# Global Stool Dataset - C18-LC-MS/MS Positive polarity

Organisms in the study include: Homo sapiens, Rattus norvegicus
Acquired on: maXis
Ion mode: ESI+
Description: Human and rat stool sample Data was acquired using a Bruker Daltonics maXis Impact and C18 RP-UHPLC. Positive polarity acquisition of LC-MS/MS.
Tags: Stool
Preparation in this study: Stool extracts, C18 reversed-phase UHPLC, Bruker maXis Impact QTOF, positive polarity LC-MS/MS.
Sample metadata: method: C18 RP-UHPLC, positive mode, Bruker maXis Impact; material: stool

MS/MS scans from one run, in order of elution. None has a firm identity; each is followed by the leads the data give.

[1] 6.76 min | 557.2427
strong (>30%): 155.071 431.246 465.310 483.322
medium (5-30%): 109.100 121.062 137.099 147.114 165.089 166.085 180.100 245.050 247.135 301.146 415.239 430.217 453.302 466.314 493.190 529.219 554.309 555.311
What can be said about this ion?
By mass alone: 155.071 C8H11O3+. No formula scored well. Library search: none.

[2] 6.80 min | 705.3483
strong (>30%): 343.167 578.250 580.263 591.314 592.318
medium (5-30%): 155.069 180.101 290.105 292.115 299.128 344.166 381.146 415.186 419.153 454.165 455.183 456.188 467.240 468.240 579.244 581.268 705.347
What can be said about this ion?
Best ion formula, uncertain: C38H49N4O9+. Another ion of the same compound would help confirm this.

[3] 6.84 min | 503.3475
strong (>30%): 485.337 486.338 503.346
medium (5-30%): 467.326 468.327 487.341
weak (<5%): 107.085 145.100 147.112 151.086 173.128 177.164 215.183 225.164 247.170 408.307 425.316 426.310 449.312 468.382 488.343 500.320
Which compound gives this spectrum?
Losses from the precursor: H2O to 485.337, 2 H2O to 467.326. Best ion formula, uncertain: C29H47N2O5+. This scan alone may not settle the call.

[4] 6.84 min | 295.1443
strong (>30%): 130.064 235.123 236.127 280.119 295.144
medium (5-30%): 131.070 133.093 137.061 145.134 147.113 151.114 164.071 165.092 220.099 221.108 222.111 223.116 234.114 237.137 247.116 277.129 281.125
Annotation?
Losses from the precursor: C2H4O2 to 235.123. Composition C18H19N2O2+; not identified further.

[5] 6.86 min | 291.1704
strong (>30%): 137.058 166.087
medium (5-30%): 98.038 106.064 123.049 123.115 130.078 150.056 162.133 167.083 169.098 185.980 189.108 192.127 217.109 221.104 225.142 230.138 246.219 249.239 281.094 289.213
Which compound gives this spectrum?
Best ion formula, uncertain: C16H23N2O3+. Much of the strong signal is not assigned to this ion.

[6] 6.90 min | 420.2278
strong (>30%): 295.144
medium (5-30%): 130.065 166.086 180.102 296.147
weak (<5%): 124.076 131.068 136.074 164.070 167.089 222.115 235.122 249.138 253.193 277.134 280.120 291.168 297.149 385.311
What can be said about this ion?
Best ion formula, uncertain: C25H30N3O3+.

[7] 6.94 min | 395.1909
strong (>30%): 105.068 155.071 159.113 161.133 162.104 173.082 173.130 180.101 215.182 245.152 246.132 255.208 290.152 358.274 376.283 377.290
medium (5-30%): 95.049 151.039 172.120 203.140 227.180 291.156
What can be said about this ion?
By mass alone: 161.133 C12H17+, 155.071 C8H11O3+. No formula scored well. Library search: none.

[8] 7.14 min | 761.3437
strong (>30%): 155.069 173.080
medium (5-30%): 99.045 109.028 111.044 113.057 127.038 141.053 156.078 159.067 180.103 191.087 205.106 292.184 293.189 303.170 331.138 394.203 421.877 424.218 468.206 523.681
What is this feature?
By mass alone: 99.045 C5H7O2+. No formula scored well. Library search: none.

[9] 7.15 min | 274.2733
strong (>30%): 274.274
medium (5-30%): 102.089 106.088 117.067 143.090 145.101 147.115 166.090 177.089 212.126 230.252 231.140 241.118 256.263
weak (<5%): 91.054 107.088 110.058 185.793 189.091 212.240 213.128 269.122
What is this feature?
Losses from the precursor: H2O to 256.263. Best ion formula, uncertain: C16H36NO2+.

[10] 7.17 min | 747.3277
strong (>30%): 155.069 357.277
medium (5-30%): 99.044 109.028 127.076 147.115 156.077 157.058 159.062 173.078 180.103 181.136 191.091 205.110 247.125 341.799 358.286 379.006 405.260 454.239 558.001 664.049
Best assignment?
No formula scored well. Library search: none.

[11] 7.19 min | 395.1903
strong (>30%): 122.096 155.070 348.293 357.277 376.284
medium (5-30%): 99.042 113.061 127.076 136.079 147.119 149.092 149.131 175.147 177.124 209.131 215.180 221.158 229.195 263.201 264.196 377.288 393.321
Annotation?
By mass alone: 149.131 C11H17+, 127.076 C7H11O2+, 122.096 C8H12N+. No formula scored well. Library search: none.

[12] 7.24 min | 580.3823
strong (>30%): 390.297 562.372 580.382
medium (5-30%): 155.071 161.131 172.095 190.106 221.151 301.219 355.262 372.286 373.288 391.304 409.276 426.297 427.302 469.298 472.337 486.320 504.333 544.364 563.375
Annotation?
Losses from the precursor: H2O to 562.372. By mass alone: 155.071 C8H11O3+. No formula scored well. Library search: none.

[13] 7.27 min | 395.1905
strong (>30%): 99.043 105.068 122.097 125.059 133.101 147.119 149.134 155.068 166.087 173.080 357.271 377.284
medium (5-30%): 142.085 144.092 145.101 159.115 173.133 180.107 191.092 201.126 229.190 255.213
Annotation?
By mass alone: 173.133 C13H17+, 166.087 C9H12NO2+, 145.101 C11H13+, 133.101 C10H13+. No formula scored well. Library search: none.

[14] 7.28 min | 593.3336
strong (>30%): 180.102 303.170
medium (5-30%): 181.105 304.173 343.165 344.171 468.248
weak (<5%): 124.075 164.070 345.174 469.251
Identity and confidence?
[M+H]+ of C33H44N4O6; best candidate, uncertain: Urobilinogen, CCC1=C(C)C(Cc2[nH]c(Cc3[nH]c(CC4NC(=O)C(C)=C4CC)c(C)c3CCC(=O)O)c(CCC(=O)O)c2C)NC1=O.
Ranked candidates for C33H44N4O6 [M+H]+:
- Urobilinogen, CCC1=C(C)C(Cc2[nH]c(Cc3[nH]c(CC4NC(=O)C(C)=C4CC)c(C)c3CCC(=O)O)c(CCC(=O)O)c2C)NC1=O 0.69
- CCC1=C(C)C(Cc2[nH]c(Cc3[nH]c(CC4NC(=O)C(CC)=C4C)c(C)c3CCC(=O)O)c(CCC(=O)O)c2C)NC1=O 0.06
- something else 0.25

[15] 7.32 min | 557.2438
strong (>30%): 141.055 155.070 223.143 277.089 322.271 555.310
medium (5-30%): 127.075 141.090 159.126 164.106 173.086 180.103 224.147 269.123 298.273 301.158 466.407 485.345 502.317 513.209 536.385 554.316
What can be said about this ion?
Likely formula C33H33FN2O5 ([M+H]+, ion C33H34FN2O5+). This scan alone may not settle the call.
Ranked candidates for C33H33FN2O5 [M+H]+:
- P-Hydroxyatorvastatin lactone, CC(C)c1c(C(=O)Nc2ccc(O)cc2)c(-c2ccccc2)c(-c2ccc(F)cc2)n1CCC1CC(O)CC(=O)O1 0.13
- O-Hydroxyatorvastatin lactone, CC(C)c1c(C(=O)Nc2ccccc2O)c(-c2ccccc2)c(-c2ccc(F)cc2)n1CCC1CC(O)CC(=O)O1 0.08
- CC(C)c1c(C(=O)Nc2ccc(O)cc2)c(-c2ccccc2)c(-c2ccc(F)cc2)n1CCC(O)CC=CC(=O)O (in silico) 0.05
- something else 0.74
